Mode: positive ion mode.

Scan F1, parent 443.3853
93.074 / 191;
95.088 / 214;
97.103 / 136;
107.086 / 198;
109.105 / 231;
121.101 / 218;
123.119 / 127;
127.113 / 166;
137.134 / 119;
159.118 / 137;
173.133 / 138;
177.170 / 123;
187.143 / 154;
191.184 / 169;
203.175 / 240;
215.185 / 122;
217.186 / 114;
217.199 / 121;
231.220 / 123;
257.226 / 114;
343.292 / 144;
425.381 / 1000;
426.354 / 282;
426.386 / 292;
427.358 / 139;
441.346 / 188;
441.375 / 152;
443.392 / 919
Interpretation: Peaks explained: 425.381 C30H49O+, 121.101 C9H13+, 107.086 C8H11+. Ion formula C30H51O2+; adduct and structure open. Eluted at 7.8 min.

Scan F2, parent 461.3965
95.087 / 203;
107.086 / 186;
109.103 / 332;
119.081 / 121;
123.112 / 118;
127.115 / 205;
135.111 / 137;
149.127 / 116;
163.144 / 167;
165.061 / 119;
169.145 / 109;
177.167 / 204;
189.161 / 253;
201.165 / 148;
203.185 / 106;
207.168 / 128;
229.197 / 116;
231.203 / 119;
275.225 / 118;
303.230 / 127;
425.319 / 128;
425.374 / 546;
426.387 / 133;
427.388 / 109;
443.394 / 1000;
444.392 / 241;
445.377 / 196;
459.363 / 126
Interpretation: Fragment formulas: 425.374 C30H49O+, 95.087 C7H11+. Ion formula C30H53O3+; adduct and structure open. Much of the strong signal is not assigned to this ion. Eluted at 7.8 min.

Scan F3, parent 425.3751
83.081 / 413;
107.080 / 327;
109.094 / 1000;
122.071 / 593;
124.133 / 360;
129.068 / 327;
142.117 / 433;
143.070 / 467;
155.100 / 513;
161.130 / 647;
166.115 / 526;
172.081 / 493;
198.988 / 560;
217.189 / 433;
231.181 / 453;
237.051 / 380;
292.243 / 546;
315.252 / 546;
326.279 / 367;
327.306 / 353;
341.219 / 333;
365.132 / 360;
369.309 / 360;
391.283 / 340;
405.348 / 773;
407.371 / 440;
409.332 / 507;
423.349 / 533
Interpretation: Ion formula probably C30H49O+. A better scan would help confirm this. Much of the strong signal is not assigned to this ion. Eluted at 7.8 min.

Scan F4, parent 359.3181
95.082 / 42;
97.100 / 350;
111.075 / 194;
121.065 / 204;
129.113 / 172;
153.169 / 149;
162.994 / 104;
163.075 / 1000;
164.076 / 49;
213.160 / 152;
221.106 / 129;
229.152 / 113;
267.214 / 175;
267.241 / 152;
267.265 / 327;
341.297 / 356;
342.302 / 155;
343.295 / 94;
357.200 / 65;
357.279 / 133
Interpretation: Ion formula C21H43O4+; adduct and structure open. A better scan would help confirm this. Much of the strong signal is not assigned to this ion. Eluted at 7.8 min.

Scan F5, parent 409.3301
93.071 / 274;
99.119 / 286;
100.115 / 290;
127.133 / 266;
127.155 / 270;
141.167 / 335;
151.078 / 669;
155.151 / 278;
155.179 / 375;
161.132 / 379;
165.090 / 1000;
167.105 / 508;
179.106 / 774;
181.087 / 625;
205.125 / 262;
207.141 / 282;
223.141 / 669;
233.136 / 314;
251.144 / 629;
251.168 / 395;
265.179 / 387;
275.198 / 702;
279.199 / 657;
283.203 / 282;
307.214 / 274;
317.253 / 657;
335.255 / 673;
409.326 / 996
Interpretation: Low-mass fragments fit 155.179 C11H23+, 99.119 C7H15+, 93.071 C7H9+. Eluted at 7.9 min.

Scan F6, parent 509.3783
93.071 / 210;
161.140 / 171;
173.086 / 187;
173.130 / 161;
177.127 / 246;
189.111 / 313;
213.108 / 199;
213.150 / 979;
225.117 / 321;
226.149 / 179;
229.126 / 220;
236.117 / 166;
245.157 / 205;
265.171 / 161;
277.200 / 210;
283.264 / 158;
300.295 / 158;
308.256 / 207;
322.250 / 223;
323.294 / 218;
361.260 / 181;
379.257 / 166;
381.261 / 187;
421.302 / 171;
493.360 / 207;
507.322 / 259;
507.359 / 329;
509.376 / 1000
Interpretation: Low-mass fragments fit 161.140 C6H17N4O+, 93.071 C7H9+. Eluted at 7.9 min.

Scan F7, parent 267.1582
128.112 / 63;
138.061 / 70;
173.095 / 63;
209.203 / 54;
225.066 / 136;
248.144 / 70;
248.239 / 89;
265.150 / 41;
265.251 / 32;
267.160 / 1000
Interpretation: Ion formula C15H23O4+; adduct and structure open. A better scan would help confirm this. Eluted at 7.9 min.

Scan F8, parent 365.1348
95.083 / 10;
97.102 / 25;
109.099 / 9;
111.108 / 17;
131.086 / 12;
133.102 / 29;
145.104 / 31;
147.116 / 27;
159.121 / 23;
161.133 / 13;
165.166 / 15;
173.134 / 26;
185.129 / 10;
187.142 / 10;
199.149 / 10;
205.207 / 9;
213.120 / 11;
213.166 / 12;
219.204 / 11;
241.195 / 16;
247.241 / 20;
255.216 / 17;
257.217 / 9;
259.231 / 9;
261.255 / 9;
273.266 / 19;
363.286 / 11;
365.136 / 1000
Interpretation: Ion formula probably C20H22NaO5+. This ion alone may not settle the call. Eluted at 7.9 min.

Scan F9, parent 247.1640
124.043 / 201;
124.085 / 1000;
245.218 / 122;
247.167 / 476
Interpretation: Ion formula probably C12H19N6+. A better scan would help confirm this. Much of the strong signal is not assigned to this ion. Eluted at 7.9 min.

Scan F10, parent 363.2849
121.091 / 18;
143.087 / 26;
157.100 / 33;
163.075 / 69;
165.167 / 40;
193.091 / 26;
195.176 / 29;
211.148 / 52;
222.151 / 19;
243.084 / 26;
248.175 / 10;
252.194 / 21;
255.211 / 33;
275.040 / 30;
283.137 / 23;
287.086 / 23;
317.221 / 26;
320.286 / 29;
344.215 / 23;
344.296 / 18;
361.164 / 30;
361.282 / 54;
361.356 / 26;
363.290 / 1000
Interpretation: Ion formula probably C21H40NaO3+. This ion alone may not settle the call. Eluted at 8.0 min.

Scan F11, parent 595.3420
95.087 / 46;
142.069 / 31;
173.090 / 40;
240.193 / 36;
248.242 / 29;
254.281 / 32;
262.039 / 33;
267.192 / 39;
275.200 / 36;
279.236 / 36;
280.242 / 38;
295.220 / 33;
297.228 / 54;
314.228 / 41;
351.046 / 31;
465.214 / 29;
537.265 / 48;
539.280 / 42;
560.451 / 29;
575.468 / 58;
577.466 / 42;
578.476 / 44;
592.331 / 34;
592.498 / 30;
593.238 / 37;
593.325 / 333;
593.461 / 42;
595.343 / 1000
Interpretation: Ion formula probably C30H52NaO10+. This ion alone may not settle the call. Eluted at 8.0 min.

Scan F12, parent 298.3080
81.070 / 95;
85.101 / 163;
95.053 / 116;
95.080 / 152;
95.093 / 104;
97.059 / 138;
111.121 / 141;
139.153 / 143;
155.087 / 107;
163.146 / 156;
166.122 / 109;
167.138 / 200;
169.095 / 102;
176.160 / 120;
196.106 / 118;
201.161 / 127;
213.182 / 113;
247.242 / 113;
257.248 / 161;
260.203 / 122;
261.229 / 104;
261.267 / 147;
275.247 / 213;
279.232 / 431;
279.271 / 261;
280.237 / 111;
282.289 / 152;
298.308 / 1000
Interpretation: Ion formula probably C19H40NO+. A better scan would help confirm this. Much of the strong signal is not assigned to this ion. Eluted at 8.0 min.

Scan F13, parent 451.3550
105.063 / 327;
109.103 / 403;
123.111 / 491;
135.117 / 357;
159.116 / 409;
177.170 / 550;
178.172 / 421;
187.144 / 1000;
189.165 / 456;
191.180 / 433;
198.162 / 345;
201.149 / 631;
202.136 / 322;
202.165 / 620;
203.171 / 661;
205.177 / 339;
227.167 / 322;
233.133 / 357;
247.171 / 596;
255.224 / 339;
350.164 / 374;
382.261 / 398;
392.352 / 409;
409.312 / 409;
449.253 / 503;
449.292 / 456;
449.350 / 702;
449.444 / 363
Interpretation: Ion formula C31H47O2+; adduct and structure open. A better scan would help confirm this. Much of the strong signal is not assigned to this ion. Eluted at 8.0 min.

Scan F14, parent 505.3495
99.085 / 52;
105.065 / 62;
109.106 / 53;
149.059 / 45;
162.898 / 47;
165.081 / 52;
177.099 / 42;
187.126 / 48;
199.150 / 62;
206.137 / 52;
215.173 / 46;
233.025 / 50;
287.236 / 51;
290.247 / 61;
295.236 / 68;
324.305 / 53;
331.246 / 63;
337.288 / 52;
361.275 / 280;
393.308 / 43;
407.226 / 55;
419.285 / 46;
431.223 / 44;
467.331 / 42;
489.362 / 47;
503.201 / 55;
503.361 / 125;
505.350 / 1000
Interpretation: Ion formula probably C30H49O6+. Eluted at 8.0 min.

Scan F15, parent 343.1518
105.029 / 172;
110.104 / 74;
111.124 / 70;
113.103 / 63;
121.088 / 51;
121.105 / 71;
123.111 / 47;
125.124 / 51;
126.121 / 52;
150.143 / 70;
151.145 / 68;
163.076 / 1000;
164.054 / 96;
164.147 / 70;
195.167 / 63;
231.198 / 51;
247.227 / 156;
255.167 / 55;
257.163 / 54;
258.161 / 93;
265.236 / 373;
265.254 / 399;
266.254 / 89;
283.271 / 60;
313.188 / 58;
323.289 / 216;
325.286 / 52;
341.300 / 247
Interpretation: [M+H]+ of C20H22O5; probably Di(propylene glycol) dibenzoate, CC(COCC(C)OC(=O)c1ccccc1)OC(=O)c1ccccc1 or a near isomer. Much of the strong signal is not assigned to this ion. Eluted at 8.1 min.

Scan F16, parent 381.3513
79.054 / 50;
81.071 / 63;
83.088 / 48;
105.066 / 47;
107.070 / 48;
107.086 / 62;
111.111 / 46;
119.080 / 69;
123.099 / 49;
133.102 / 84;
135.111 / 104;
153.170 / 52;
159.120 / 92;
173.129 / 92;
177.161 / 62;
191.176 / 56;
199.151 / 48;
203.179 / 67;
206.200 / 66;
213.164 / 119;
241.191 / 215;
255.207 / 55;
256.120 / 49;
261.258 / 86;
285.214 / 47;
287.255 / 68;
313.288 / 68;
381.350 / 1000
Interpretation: Ion formula probably C28H45+. A better scan would help confirm this. Eluted at 8.1 min.

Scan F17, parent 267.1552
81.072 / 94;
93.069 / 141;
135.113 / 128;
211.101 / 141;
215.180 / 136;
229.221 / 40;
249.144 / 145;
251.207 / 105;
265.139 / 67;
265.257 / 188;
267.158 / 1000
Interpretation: Ion formula C15H23O4+; adduct and structure open. A better scan would help confirm this. Eluted at 8.2 min.

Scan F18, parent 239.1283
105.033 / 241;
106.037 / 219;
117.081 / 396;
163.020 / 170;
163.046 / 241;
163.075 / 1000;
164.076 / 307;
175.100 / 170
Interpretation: Ion formula C13H19O4+; adduct and structure open. A better scan would help confirm this. Much of the strong signal is not assigned to this ion. Eluted at 8.2 min.

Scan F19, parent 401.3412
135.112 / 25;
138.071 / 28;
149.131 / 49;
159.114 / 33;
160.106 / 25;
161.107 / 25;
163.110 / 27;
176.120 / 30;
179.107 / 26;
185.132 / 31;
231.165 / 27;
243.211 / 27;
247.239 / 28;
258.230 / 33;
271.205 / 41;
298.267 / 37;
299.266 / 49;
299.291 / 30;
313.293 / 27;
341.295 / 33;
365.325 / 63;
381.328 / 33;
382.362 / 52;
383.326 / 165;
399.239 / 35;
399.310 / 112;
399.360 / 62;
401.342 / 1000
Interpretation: Ion formula probably C27H45O2+. Eluted at 8.2 min.

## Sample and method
Organism or sample type: Homo sapiens
Acquired on: maXis
Study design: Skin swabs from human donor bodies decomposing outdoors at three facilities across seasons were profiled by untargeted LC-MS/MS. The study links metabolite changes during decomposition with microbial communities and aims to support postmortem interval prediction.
Clinical group: deceased
Method: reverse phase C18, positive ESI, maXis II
Treatment: decomposition of donor body outdoors
Material: skin swab
Extract: 80% methanol
Title: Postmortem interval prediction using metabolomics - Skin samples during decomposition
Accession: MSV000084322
